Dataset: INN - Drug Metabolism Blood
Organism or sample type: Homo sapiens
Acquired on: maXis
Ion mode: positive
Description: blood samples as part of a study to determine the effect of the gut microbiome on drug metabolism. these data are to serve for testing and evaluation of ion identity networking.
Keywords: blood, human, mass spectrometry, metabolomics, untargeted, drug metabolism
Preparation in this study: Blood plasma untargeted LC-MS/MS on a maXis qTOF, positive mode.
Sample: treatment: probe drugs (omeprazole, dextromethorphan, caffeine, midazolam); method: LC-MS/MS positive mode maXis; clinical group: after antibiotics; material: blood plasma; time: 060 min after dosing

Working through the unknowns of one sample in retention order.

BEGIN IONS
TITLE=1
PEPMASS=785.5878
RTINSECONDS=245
357.2826 100 C24H37O2+
358.2886 27
375.2902 15 C24H39O3+
519.3307 11 C30H47O7+
275.2094 10
135.1154 8 C10H15+
424.8350 8
170.0604 8
311.1353 8
394.3093 8
437.2543 8 C24H37O7+
359.1234 8
663.0438 8
141.0989 8
243.2186 7
691.5588 7 C46H75O4+
427.2439 7
204.1764 7
330.1661 7
375.1855 7
679.2122 7
684.3401 7
677.1068 7
376.3128 6
549.2808 6
556.6110 6
679.0591 6
692.1262 6
END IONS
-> Ion formula probably C48H81O8+. Estimated probability 0.55.

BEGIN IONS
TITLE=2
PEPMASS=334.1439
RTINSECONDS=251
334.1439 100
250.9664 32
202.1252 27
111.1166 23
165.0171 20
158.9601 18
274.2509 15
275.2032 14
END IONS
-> Ion formula probably C19H21NNaO3+. This ion alone may not settle the call.

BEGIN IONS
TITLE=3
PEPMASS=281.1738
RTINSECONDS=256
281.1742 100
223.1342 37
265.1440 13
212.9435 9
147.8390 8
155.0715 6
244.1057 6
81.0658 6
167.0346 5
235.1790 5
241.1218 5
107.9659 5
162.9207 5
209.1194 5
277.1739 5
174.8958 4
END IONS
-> Formula candidates: C16H25O4+, score 0.26. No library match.
